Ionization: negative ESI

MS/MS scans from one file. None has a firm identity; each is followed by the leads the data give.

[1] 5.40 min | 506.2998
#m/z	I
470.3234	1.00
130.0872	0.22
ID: Likely formula C24H45N3O6 ([M+Cl]-, ion C24H45ClN3O6-). Another ion of the same compound would help confirm this. (p = 0.92).
Peak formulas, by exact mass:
- 470.3234 = C24H44N3O6- (loss of HCl)
- 130.0872 = C6H12NO2-

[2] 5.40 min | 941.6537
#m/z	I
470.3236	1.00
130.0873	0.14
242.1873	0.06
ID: Composition C48H89N6O12-; not identified further. Another ion of the same compound would help confirm this. (p = 0.95).
Peak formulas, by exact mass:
- 470.3236 = C24H44N3O6-
- 242.1873 = C12H24N3O2-
- 130.0873 = C6H12NO2-

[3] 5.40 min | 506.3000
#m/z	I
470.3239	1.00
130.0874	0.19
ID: Likely formula C24H45N3O6 ([M+Cl]-, ion C24H45ClN3O6-). Another ion of the same compound would help confirm this. (p = 0.92).
Peak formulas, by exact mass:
- 470.3239 = C24H44N3O6- (loss of HCl)
- 130.0874 = C6H12NO2-

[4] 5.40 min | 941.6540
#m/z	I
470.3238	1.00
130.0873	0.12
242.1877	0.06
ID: Composition C48H89N6O12-; not identified further. Another ion of the same compound would help confirm this. (p = 0.93).
Peak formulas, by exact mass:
- 470.3238 = C24H44N3O6-
- 242.1877 = C12H24N3O2-
- 130.0873 = C6H12NO2-

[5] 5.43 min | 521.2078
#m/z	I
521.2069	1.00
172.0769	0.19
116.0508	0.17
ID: Likely formula C32H30N2O5 ([M-H]-, ion C32H29N2O5-). A better scan would help confirm this. (p = 0.91).
Peak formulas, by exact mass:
- 521.2069 = C32H29N2O5- (precursor)
- 172.0769 = C11H10NO-
- 116.0508 = C8H6N-

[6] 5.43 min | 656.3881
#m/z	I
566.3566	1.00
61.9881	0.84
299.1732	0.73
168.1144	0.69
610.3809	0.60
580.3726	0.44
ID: Ion formula probably C31H54N5O10-. Another ion of the same compound would help confirm this. (p = 0.85).
Peak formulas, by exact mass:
- 610.3809 = C30H52N5O8- (loss of CH2O2)
- 580.3726 = C29H50N5O7- (loss of C2H4O3)
- 566.3566 = C28H48N5O7- (loss of C3H6O3)
- 299.1732 = C13H23N4O4-
- 168.1144 = C8H14N3O-

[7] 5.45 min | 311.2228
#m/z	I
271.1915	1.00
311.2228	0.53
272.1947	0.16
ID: Composition C18H31O4-; not identified further. (p = 1.00).
Peak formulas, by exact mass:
- 311.2228 = C18H31O4- (precursor)
- 271.1915 = C15H27O4- (loss of C3H4)

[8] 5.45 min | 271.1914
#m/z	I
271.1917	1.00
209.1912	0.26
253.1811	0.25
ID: Likely formula C15H28O4 ([M-H]-, ion C15H27O4-). (p = 0.99).
Peak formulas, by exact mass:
- 271.1917 = C15H27O4- (precursor)
- 253.1811 = C15H25O3- (loss of H2O)
- 209.1912 = C14H25O- (loss of CH2O3)
Possible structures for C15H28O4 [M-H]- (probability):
- 0.46 Pentadecanedioic acid, O=C(O)CCCCCCCCCCCCCC(=O)O
- 0.04 2,6,10-trimethyldodecanedioic acid, CC(CCCC(C)CC(=O)O)CCCC(C)C(=O)O
- 0.50 none of these

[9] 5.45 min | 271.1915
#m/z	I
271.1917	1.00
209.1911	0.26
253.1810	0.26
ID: Likely formula C15H28O4 ([M-H]-, ion C15H27O4-). Class: Fatty Acyls. (p = 0.99).
Peak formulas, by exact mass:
- 271.1917 = C15H27O4- (precursor)
- 253.1810 = C15H25O3- (loss of H2O)
- 209.1911 = C14H25O- (loss of CH2O3)
Possible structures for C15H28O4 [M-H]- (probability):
- 0.46 Pentadecanedioic acid, O=C(O)CCCCCCCCCCCCCC(=O)O
- 0.04 2,6,10-trimethyldodecanedioic acid, CC(CCCC(C)CC(=O)O)CCCC(C)C(=O)O
- 0.50 none of these

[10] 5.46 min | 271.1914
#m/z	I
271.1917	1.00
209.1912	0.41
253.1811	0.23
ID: Likely formula C15H28O4 ([M-H]-, ion C15H27O4-). (p = 0.99).
Peak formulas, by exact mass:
- 271.1917 = C15H27O4- (precursor)
- 253.1811 = C15H25O3- (loss of H2O)
- 209.1912 = C14H25O- (loss of CH2O3)
Possible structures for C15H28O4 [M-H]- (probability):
- 0.46 Pentadecanedioic acid, O=C(O)CCCCCCCCCCCCCC(=O)O
- 0.04 2,6,10-trimethyldodecanedioic acid, CC(CCCC(C)CC(=O)O)CCCC(C)C(=O)O
- 0.50 none of these

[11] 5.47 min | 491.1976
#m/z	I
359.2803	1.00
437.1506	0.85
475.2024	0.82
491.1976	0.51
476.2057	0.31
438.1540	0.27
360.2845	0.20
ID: Ion formula probably C31H27N2O4-. A better scan would help confirm this.

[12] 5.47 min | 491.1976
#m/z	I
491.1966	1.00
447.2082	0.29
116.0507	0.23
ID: Ion formula probably C31H27N2O4-. A better scan would help confirm this. (p = 0.82).
Peak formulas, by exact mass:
- 491.1966 = C31H27N2O4- (precursor)
- 447.2082 = C30H27N2O2- (loss of CO2)
- 116.0507 = C8H6N-

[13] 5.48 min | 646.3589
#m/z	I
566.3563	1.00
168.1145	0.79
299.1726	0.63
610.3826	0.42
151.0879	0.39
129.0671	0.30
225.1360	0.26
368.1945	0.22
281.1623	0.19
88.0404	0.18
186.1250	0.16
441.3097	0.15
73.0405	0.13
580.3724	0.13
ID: Likely formula C30H53N5O8 ([M+Cl]-, ion C30H53ClN5O8-). Class: Peptidomimetics. (p = 0.89).
Peak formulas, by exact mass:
- 610.3826 = C30H52N5O8- (loss of HCl)
- 580.3724 = C29H50N5O7- (loss of CH3ClO)
- 368.1945 = C16H26N5O5-
- 299.1726 = C13H23N4O4-
- 281.1623 = C13H21N4O3-
- 225.1360 = C10H17N4O2-
- 186.1250 = C8H16N3O2-
- 168.1145 = C8H14N3O-
- 151.0879 = C8H11N2O-
- 129.0671 = C5H9N2O2-
- 88.0404 = C3H6NO2-
- 73.0405 = C2H5N2O-

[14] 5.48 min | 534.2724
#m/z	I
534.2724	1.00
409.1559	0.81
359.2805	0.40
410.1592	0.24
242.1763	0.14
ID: Likely formula C29H37N5O5 ([M-H]-, ion C29H36N5O5-). A better scan would help confirm this. (p = 0.90).
Peak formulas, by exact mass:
- 534.2724 = C29H36N5O5- (precursor)
- 409.1559 = C26H21N2O3-
- 242.1763 = C13H24NO3-

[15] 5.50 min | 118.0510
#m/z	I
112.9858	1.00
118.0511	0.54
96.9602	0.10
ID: Ion formula probably C4H8NO3-. Much of the strong signal is not assigned to this ion.
